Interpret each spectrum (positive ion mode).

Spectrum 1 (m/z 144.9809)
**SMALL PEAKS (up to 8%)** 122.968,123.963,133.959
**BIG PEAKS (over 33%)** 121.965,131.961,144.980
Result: Reads as inorganic or metal-containing ion. Retention 8.6 min.

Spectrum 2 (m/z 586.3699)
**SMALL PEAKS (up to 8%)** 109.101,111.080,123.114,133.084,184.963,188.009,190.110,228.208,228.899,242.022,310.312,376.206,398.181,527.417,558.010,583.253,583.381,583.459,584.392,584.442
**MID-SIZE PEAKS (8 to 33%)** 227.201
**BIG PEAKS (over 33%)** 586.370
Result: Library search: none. Formula: undetermined. Fragments with one fitting formula: 111.080 C7H11O+, 109.101 C8H13+. Retention 8.4 min.

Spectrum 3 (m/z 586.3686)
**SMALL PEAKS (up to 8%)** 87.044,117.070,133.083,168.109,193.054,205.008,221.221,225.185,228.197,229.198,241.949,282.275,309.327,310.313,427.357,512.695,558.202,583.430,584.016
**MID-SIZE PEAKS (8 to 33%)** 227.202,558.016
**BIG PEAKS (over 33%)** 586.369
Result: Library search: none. Formula: undetermined. Fragments with one fitting formula: 117.070 C9H9+, 87.044 C4H7O2+. Retention 8.4 min.

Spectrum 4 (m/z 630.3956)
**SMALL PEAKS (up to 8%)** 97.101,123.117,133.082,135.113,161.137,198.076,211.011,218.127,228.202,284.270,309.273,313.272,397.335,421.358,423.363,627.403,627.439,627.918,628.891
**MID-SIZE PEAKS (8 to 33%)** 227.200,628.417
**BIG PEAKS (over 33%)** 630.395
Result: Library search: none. Formula: undetermined. Fragments with one fitting formula: 123.117 C9H15+, 97.101 C7H13+. Retention 8.3 min.

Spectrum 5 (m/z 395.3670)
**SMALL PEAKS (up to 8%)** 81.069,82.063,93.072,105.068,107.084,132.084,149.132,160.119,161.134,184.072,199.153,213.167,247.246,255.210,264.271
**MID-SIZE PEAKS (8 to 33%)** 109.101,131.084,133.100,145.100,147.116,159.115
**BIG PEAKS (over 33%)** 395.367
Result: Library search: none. Formula: undetermined. Fragments with one fitting formula: 149.132 C11H17+, 147.116 C11H15+, 133.100 C10H13+, 109.101 C8H13+. Retention 8.2 min.

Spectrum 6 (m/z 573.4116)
**SMALL PEAKS (up to 8%)** 95.048,108.086,123.038,173.131,250.168,280.185,305.175,309.280,316.276,319.095,340.327,383.220,446.789,491.022,541.332,541.443,570.409
**MID-SIZE PEAKS (8 to 33%)** 318.174,339.324 [C22H43O2+],571.431
**BIG PEAKS (over 33%)** 317.173 [C17H26NaO4+],573.414 [C33H58NaO6+ precursor]
Result: Best ion formula, uncertain: C33H58NaO6+. Retention 8.5 min.

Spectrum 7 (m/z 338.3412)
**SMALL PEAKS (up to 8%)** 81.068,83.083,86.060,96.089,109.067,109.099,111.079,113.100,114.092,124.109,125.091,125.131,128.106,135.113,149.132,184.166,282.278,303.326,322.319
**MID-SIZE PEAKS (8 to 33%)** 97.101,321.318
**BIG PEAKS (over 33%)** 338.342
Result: Ion formula C22H44NO+; adduct and structure open. Retention 8.2 min.

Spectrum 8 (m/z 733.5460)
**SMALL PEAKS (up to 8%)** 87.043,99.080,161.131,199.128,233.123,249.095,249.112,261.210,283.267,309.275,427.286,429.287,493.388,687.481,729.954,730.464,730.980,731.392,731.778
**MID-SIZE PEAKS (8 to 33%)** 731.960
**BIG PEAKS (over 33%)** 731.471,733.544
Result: Best ion formula, uncertain: C38H78NaO11+. This ion alone may not settle the call. Retention 8.3 min.

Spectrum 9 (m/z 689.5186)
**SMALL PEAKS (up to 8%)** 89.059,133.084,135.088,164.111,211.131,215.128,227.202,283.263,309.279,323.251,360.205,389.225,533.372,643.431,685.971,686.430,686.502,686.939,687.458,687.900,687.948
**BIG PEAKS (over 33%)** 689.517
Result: Ion formula C36H74NaO10+; adduct and structure open. This ion alone may not settle the call. Retention 8.3 min.

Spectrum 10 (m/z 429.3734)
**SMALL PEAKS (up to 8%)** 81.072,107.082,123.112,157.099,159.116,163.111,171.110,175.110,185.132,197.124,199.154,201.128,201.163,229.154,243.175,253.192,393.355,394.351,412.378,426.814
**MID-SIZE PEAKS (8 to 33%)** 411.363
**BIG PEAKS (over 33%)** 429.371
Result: Ion formula C29H49O2+; adduct and structure open. Retention 8.4 min.

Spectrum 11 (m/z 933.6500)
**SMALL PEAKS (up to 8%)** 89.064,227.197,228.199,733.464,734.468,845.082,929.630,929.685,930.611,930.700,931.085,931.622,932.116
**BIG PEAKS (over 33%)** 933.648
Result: Best ion formula, uncertain: C48H94NaO15+. This ion alone may not settle the call. Retention 8.6 min.

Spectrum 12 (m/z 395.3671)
**SMALL PEAKS (up to 8%)** 81.069 [C6H9+],85.101 [C6H13+],95.085 [C7H11+],109.100 [C8H13+],111.117 [C8H15+],119.084,123.115,131.084,147.116 [C11H15+],157.100 [C12H13+],161.131 [C12H17+],173.133 [C13H17+],187.148 [C14H19+],199.148 [C15H19+],213.163 [C16H21+],241.193,255.209 [C19H27+],275.271
**MID-SIZE PEAKS (8 to 33%)** 133.100,145.100,159.116 [C12H15+]
**BIG PEAKS (over 33%)** 395.367 [C29H47+ precursor]
Result: Ion formula C29H47+; adduct and structure open. This scan alone may not settle the call. Retention 8.2 min.

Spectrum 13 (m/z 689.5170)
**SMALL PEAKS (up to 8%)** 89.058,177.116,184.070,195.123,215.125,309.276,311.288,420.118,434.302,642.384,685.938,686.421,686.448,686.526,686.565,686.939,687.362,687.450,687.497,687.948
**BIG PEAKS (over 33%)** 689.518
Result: Best ion formula, uncertain: C36H74NaO10+. This ion alone may not settle the call. Retention 8.3 min.

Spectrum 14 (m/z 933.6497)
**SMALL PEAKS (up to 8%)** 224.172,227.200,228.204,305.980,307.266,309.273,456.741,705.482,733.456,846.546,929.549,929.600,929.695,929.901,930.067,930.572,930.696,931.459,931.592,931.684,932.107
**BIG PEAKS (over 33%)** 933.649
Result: Best ion formula, uncertain: C48H94NaO15+. This ion alone may not settle the call. Retention 8.6 min.

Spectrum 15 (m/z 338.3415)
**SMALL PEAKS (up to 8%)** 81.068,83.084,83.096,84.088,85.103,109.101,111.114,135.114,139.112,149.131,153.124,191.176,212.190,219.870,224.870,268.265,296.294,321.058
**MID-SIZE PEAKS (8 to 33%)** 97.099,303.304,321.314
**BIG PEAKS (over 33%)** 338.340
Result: Ion C22H44NO+, likely [M+H]+ of C22H43NO; structure open. Retention 8.2 min.

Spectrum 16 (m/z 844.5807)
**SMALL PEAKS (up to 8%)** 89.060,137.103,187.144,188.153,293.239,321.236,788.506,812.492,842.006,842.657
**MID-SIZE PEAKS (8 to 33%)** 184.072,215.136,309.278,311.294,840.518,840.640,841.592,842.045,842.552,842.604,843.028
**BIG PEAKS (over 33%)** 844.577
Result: Best ion formula, uncertain: C47H84NNaO8P+. This ion alone may not settle the call. Retention 8.6 min.

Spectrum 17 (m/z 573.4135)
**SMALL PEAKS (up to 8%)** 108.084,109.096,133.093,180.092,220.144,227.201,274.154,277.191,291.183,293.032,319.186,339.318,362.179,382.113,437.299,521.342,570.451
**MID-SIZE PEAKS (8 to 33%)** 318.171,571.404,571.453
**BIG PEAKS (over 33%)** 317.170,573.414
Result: Best ion formula, uncertain: C33H58NaO6+. This scan alone may not settle the call. Retention 8.5 min.

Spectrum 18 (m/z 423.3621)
**SMALL PEAKS (up to 8%)** 123.117 [C9H15+],135.116 [C10H15+],147.116 [C11H15+],149.131,161.132 [C12H17+],175.147 [C13H19+],191.180 [C14H23+],193.158 [C13H21O+],203.178 [C15H23+],205.159 [C14H21O+],231.208
**MID-SIZE PEAKS (8 to 33%)** 95.084,107.087,109.101 [C8H13+],121.100,205.194 [C15H25+],217.194 [C16H25+],219.173 [C15H23O+],328.271,339.269 [C24H35O+ (loss of C6H12)]
**BIG PEAKS (over 33%)** 327.269 [C23H35O+ (loss of C7H12)],423.362 [C30H47O+ precursor]
Result: Ion C30H47O+, likely [M+H]+ of C30H46O; structure open. Retention 8.2 min.

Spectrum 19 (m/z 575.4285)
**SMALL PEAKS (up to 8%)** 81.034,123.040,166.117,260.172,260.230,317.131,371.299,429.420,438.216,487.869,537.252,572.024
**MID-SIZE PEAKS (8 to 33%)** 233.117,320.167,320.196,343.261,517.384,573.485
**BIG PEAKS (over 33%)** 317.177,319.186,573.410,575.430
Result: Best ion formula, uncertain: C35H59O6+. This scan alone may not settle the call. Retention 8.6 min.

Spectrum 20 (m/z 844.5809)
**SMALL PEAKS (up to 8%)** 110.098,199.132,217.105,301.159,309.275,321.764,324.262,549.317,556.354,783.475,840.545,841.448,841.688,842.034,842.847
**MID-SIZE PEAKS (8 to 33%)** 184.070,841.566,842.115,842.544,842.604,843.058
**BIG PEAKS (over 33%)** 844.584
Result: Best ion formula, uncertain: C47H84NNaO8P+. This ion alone may not settle the call. Retention 8.6 min.

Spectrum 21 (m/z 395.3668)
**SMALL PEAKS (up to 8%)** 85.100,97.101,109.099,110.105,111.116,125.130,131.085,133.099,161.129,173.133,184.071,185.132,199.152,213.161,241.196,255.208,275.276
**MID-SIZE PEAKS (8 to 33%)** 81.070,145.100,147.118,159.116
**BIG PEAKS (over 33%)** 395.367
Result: Ion formula C29H47+; adduct and structure open. This scan alone may not settle the call. Retention 8.2 min.

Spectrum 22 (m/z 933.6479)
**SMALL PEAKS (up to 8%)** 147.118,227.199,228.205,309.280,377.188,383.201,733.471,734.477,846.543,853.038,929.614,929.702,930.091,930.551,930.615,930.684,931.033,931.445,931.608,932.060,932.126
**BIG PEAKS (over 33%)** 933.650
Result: Best ion formula, uncertain: C48H94NaO15+. This ion alone may not settle the call. Retention 8.6 min.
